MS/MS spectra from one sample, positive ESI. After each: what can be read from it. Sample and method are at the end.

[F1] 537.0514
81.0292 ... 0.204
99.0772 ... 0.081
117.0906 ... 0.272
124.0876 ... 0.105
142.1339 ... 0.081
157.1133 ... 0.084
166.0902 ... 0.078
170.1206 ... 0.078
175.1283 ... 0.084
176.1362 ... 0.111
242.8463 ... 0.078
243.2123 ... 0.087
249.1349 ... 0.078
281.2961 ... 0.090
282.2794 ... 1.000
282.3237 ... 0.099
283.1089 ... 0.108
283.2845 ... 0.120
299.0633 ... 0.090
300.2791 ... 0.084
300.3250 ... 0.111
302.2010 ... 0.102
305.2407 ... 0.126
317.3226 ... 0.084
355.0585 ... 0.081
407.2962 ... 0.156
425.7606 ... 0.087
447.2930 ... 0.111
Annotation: Tentative composition C14H23N2O16P2+. Much of the strong signal is not assigned to this ion. Eluted at 8.9 min.

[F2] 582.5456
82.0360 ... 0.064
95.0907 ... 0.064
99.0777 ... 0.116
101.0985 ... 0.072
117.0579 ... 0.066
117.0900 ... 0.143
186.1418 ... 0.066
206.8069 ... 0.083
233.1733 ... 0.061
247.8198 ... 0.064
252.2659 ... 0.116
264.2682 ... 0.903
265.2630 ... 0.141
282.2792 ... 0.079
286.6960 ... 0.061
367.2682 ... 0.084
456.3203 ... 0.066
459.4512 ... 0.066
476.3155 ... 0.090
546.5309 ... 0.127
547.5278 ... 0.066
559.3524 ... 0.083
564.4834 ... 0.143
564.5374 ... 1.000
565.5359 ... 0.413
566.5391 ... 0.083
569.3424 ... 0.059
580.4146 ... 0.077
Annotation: Composition C36H72NO4+; not identified further. A better scan would help confirm this. Eluted at 8.9 min.

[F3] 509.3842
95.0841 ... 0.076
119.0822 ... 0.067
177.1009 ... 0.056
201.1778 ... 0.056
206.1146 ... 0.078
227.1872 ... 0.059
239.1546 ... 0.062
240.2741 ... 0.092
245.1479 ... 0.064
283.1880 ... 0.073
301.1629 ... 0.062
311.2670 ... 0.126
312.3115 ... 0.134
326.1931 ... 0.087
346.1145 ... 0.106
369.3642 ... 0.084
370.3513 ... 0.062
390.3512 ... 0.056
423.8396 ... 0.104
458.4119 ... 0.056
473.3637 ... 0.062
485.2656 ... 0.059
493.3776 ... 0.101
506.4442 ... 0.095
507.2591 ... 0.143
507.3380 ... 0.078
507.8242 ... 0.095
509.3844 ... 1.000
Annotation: Tentative composition C30H53O6+. Eluted at 8.9 min.

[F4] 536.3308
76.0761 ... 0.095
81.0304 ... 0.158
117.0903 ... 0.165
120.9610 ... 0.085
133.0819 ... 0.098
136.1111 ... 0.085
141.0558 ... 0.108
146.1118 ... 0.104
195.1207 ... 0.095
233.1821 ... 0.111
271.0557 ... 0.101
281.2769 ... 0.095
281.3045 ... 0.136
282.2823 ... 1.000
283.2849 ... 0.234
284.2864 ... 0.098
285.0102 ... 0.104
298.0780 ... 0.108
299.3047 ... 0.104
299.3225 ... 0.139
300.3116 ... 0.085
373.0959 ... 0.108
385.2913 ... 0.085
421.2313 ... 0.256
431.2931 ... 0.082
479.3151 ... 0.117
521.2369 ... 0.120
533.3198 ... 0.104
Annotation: Low-mass fragments fit 136.1111 C9H14N+, 76.0761 C3H10NO+. Eluted at 8.9 min.

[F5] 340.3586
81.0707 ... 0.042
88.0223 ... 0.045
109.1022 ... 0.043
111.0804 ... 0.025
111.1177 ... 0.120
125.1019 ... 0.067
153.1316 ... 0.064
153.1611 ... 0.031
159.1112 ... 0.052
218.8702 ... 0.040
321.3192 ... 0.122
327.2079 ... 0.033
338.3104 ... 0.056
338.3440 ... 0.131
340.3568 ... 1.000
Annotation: Tentative composition C22H46NO+. A better scan would help confirm this. Eluted at 9.0 min.

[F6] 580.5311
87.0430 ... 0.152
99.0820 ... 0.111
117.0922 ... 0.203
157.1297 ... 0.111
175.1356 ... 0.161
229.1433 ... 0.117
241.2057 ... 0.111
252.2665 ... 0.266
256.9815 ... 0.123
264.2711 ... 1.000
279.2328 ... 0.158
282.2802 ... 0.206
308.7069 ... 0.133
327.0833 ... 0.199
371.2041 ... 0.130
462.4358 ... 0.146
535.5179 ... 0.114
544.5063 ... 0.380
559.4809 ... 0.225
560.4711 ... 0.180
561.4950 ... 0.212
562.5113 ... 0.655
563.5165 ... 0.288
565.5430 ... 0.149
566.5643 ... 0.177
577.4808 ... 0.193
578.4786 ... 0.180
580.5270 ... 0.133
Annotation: Composition C36H70NO4+; not identified further. Eluted at 9.0 min.

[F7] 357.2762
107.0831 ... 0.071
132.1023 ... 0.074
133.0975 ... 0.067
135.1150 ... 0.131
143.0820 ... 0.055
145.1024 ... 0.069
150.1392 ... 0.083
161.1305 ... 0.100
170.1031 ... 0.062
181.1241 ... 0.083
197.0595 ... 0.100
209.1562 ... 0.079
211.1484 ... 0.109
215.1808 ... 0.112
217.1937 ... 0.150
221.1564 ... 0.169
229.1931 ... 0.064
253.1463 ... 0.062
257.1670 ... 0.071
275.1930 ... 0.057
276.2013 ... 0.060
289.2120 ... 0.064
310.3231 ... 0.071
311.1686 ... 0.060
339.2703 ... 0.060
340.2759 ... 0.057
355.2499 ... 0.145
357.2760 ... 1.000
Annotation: Tentative composition C24H37O2+. A better scan would help confirm this. Eluted at 9.0 min.

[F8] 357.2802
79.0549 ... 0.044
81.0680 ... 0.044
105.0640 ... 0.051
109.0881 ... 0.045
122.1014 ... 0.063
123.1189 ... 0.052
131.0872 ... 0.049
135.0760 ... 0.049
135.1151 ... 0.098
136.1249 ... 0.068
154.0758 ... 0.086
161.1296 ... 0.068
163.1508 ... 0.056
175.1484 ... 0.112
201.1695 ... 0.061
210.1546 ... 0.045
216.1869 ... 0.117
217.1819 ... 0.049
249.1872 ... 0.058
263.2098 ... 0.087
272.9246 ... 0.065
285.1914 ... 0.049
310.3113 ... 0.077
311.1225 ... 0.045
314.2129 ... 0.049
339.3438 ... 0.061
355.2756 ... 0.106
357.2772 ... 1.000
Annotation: Tentative composition C24H37O2+. A better scan would help confirm this. Eluted at 9.0 min.

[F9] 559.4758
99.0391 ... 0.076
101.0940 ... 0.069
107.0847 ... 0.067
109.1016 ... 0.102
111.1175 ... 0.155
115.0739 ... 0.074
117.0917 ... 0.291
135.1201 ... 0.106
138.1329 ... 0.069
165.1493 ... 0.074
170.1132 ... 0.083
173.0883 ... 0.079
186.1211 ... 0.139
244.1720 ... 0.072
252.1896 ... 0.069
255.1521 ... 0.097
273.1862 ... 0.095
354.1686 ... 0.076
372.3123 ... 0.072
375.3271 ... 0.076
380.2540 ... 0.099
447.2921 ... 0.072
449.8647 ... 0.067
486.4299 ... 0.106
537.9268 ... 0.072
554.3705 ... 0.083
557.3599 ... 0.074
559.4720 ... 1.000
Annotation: Low-mass fragments fit 111.1175 C8H15+, 109.1016 C8H13+, 107.0847 C8H11+. Eluted at 9.1 min.

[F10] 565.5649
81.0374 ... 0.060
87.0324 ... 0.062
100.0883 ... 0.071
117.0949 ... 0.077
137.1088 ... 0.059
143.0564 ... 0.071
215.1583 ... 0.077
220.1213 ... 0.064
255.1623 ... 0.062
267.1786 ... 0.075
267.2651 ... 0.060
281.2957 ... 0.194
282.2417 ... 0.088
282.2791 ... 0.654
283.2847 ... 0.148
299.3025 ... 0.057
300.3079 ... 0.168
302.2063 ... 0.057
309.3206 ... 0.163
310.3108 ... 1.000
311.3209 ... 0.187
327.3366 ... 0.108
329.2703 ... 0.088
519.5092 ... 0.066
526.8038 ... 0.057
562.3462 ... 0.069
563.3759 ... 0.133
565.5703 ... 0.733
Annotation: Tentative formulas, best first: C36H73N2O2+, score 0.19. Eluted at 9.1 min.

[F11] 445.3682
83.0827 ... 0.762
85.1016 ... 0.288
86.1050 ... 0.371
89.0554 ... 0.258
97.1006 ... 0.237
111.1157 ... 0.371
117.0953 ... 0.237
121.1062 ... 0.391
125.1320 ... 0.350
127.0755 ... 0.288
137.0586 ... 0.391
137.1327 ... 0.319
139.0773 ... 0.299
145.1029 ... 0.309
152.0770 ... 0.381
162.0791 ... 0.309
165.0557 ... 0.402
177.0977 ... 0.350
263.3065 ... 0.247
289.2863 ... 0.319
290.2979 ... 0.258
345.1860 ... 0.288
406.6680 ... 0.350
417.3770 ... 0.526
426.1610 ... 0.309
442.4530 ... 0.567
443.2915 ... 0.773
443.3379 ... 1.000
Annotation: Tentative composition C29H49O3+. A better scan would help confirm this. Eluted at 9.1 min.

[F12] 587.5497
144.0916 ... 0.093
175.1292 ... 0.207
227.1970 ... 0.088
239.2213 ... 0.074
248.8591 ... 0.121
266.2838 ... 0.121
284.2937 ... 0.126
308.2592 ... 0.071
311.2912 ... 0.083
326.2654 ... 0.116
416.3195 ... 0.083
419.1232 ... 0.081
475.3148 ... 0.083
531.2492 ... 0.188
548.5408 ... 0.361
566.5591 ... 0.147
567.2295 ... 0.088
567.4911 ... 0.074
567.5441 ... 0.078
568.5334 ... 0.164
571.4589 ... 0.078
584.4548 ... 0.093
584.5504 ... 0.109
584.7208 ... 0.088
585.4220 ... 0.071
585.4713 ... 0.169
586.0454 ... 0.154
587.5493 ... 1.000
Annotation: Tentative composition C36H72N2NaO2+. Another ion of the same compound would help confirm this. Eluted at 9.1 min.

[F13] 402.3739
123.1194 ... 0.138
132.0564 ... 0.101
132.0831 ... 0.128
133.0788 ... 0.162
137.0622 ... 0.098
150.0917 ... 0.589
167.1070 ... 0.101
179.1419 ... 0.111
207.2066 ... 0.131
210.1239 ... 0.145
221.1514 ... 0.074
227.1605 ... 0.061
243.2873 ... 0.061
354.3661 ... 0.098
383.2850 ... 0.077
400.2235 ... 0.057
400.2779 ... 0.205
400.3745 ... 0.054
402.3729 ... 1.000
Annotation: Tentative composition C27H48NO+. A better scan would help confirm this. Eluted at 9.2 min.

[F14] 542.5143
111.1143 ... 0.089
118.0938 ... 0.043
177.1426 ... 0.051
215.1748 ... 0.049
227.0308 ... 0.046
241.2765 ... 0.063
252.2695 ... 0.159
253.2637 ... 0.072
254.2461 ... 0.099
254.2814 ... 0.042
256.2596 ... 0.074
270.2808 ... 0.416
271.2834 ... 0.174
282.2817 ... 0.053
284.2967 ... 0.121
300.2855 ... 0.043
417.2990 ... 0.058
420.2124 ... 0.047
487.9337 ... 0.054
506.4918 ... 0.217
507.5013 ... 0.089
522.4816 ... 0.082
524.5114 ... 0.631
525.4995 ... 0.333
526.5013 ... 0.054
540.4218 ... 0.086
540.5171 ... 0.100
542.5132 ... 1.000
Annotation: Composition C33H68NO4+; not identified further. A better scan would help confirm this. Eluted at 9.2 min.

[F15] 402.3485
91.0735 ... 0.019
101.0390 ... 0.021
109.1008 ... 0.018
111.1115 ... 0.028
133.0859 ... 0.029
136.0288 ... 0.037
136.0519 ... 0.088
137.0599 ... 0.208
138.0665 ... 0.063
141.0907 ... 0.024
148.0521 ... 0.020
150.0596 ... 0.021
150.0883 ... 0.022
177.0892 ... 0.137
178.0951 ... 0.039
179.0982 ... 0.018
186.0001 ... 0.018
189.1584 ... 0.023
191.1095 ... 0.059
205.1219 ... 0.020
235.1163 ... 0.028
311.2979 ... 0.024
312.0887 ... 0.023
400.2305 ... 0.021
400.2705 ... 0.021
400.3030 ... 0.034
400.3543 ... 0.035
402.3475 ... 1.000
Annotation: Low-mass fragments fit 133.0859 C6H13O3+, 109.1008 C8H13+, 101.0390 C8H5+. Eluted at 9.2 min.

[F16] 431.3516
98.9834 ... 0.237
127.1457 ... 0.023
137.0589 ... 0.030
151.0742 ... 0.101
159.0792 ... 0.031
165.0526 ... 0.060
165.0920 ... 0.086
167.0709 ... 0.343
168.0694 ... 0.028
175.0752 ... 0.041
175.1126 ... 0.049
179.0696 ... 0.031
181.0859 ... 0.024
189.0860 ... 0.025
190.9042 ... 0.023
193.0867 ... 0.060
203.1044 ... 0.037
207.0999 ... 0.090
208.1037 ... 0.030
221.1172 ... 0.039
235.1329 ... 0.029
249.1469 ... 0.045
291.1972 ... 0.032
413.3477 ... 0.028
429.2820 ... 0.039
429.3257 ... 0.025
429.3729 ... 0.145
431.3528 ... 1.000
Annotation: Tentative composition C28H47O3+. A better scan would help confirm this. Eluted at 9.3 min.

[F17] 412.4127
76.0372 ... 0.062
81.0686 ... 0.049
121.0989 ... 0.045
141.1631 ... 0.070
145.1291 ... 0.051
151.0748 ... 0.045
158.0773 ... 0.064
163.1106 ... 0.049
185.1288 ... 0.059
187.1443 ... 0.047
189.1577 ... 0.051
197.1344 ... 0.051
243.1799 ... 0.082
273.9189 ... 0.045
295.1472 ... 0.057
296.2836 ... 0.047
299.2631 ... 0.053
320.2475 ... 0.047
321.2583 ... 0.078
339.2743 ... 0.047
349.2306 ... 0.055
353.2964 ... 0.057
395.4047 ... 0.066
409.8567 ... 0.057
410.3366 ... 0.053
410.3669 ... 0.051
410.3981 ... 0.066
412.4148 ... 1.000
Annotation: Tentative composition C26H54NO2+. A better scan would help confirm this. Eluted at 9.3 min.

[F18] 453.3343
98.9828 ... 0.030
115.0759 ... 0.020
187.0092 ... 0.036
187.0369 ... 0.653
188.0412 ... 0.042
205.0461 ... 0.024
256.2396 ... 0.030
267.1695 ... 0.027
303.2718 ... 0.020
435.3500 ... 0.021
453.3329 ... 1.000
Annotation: Tentative composition C28H46NaO3+. Eluted at 9.3 min.
Structure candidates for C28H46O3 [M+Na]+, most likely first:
- 11% Cc1c(O)cc2c(c1C=O)OC(C)(CCCC(C)CCCC(C)CCCC(C)C)CC2
- 10% Cc1cc(O)c(C=O)c2c1OC(C)(CCCC(C)CCCC(C)CCCC(C)C)CC2
- 6% CC(=O)c1c(O)ccc2c1OC(C)(CCCC(C)CCCC(C)CCCC(C)C)CC2
- 4% CC(=O)c1cc2c(cc1O)OC(C)(CCCC(C)CCCC(C)CCCC(C)C)CC2
- 69% something else
Annotated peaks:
- 453.3329 C28H46NaO3+ precursor
- 267.1695 C17H24NaO+
- 187.0369 C9H8NaO3+

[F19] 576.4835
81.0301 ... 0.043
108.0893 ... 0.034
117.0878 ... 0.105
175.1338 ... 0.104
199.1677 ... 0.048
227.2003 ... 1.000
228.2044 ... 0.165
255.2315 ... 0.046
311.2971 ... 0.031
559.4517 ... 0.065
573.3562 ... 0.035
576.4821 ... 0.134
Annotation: [M+NH4]+ of C32H62O7; a weak lead is CCCCCCCCCCCC(=O)OCCOCCOCCOCCOC(=O)CCCCCCCCCCC or something close to it. Eluted at 9.3 min.
Structure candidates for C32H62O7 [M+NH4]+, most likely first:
- 61% CCCCCCCCCCCC(=O)OCCOCCOCCOCCOC(=O)CCCCCCCCCCC
- 39% something else
Annotated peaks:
- 576.4821 C32H66NO7+ precursor
- 559.4517 C32H63O7+ loss of NH3
- 255.2315 C16H31O2+
- 227.2003 C14H27O2+
- 199.1677 C12H23O2+
- 175.1338 C12H17N+•

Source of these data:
Species: Homo sapiens
Acquired on: maXis
Study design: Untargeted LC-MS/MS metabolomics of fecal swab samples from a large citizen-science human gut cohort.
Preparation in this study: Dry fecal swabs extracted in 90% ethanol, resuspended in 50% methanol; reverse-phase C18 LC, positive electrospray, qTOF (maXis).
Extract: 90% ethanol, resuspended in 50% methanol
Material: feces
Dataset: AmericanGut3K dataset
Tags: Fecal
Accession: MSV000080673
